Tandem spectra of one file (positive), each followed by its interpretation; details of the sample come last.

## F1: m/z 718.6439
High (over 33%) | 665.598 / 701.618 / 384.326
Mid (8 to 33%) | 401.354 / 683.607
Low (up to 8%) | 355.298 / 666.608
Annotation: Precursor loses NH3 to 701.618, H2O + NH3 to 683.607. Fragment formulas: 701.618 C44H81N2O4+, 683.607 C44H79N2O3+, 665.598 C44H77N2O2+, 401.354 C26H45N2O+, 384.326 C26H42NO+. Likely formula C44H80N2O4 ([M+NH4]+, ion C44H84N3O4+). Estimated probability 0.72. It comes off at 12.1 min.
Structure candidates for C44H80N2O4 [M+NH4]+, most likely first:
  CCCCCCC(O)CCCCCCCCCCC(=O)NCc1cccc(CNC(=O)CCCCCCCCCCC(O)CCCCCC)c1 (0.30)
  CCCCCCC(O)CCCCCCCCCCC(=O)NCc1ccc(CNC(=O)CCCCCCCCCCC(O)CCCCCC)cc1 (0.08)
  something else (0.62)

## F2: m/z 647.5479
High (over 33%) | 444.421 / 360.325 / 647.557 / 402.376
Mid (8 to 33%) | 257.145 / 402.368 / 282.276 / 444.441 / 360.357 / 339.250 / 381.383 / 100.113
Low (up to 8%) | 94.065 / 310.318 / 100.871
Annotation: Fragments with one fitting formula: 100.113 C6H14N+, 94.065 C6H8N+. It comes off at 12.1 min.

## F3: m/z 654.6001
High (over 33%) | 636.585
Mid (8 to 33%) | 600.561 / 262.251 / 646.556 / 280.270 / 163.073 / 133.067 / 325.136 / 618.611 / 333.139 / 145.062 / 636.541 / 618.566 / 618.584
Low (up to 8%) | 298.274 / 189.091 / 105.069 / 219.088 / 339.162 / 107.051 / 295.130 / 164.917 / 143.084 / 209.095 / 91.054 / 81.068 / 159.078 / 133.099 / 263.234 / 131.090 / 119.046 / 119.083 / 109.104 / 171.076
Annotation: Fragments: 618.584 C40H76NO3+, 298.274 C18H36NO2+, 262.251 C18H32N+, 189.091 C12H13O2+. Best ion formula, uncertain: C40H80NO5+. It comes off at 12.2 min.

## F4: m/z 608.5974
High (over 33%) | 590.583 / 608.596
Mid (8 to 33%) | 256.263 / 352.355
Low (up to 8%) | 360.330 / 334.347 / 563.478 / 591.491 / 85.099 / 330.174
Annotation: The ion is C39H78NO3+. This scan alone may not settle the call. It comes off at 12.4 min.

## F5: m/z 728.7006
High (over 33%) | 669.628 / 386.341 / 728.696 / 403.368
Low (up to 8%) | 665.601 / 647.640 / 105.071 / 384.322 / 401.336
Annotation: Precursor loses C3H9N to 669.628. Candidate ion formulas, none certain: C47H90N3O2+ (score 0.23, explains 72%). It comes off at 12.4 min.

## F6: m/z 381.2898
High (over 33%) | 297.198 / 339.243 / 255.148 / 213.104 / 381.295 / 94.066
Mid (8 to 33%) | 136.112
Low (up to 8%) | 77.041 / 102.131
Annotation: Precursor loses C3H6 to 339.243. Candidate ion formulas, none certain: C25H37N2O+ (score 0.88, explains 75%). If right, neutral C25H36N2O, [M+H]+. Under C25H37N2O+: main product ions: 339.243 C22H31N2O+, 297.198 C19H25N2O+, 255.148 C16H19N2O+, 136.112 C9H14N+, 94.066 C6H8N+. It comes off at 12.4 min.

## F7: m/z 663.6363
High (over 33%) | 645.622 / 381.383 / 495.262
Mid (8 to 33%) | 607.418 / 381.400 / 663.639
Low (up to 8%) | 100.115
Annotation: Best ion formula, uncertain: C42H83N2O3+. This scan alone may not settle the call. It comes off at 12.4 min.

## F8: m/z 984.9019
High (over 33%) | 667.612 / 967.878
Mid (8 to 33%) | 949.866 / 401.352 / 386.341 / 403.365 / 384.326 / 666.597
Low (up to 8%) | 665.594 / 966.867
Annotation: Precursor loses NH3 to 967.878, H2O + NH3 to 949.866. It comes off at 12.6 min.

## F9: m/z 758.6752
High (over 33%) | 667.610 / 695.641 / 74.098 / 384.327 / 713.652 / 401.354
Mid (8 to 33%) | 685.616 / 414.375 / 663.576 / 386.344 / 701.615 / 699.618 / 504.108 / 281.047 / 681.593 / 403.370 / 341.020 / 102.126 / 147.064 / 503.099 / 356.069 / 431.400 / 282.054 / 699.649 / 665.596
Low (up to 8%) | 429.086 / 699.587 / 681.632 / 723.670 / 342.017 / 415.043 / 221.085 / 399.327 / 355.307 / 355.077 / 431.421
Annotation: Precursor loses CH3NO to 713.652, C3H9NO2 to 667.610. It comes off at 12.8 min.

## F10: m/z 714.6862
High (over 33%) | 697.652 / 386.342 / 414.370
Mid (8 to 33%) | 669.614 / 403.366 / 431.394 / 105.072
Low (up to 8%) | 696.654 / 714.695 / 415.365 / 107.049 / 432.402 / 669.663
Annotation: Assigned ions: 403.366 C26H47N2O+, 386.342 C26H44NO+. Likely formula C46H84N2O2 ([M+NH4]+, ion C46H88N3O2+). It comes off at 13.1 min.

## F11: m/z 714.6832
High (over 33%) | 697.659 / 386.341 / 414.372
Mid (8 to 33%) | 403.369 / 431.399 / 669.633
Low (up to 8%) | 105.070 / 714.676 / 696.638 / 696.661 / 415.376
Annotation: Precursor loses NH3 to 697.659. Assigned ions: 697.659 C46H85N2O2+, 414.372 C28H48NO+, 403.369 C26H47N2O+, 386.341 C26H44NO+. Likely formula C46H84N2O2 ([M+NH4]+, ion C46H88N3O2+). Estimated probability 0.74. It comes off at 13.1 min.
Structure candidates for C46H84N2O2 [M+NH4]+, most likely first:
  CCCCCCCCCCCCCCCCCCCC(=O)NCc1cccc(CNC(=O)CCCCCCCCCCCCCCCCC)c1 (in silico) (0.16)
  something else (0.84)

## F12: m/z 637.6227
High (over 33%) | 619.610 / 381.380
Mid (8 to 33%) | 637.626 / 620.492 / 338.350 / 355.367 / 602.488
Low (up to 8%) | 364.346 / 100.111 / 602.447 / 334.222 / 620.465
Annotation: Precursor loses H2O to 619.610. Likely formula C40H80N2O3 ([M+H]+, ion C40H81N2O3+). This scan alone may not settle the call. Estimated probability 0.75. It comes off at 13.1 min.

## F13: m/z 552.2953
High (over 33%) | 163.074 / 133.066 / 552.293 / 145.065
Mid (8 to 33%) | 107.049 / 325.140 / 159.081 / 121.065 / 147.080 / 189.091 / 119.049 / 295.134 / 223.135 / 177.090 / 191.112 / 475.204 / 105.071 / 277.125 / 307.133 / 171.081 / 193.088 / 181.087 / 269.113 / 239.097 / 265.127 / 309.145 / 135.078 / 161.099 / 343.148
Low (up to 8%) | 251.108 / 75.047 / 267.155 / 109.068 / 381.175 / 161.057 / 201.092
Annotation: Best ion formula, uncertain: C32H42NO7+. This scan alone may not settle the call. Estimated probability 0.74. It comes off at 13.5 min.

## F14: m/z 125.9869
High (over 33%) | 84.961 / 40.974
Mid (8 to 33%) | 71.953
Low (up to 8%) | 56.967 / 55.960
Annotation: Likely inorganic or metal-containing ion. This scan alone may not settle the call. Estimated probability 0.71. It comes off at 14.1 min.

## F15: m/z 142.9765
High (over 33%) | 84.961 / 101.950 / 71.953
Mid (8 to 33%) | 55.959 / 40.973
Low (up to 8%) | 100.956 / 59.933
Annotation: Likely inorganic or metal-containing ion. Estimated probability 0.80. It comes off at 14.1 min.

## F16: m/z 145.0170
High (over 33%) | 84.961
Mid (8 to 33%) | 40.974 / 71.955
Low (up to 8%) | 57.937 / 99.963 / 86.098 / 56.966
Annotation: Likely inorganic or metal-containing ion. Estimated probability 0.80. It comes off at 14.1 min.

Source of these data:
Source given for the study: unidentified soil organisms
Acquired on: TripleTOF 5600
Run details: material: soil; method: positive mode, TripleTOF 5600
Data set: Nitrogen deposition soil samples
MassIVE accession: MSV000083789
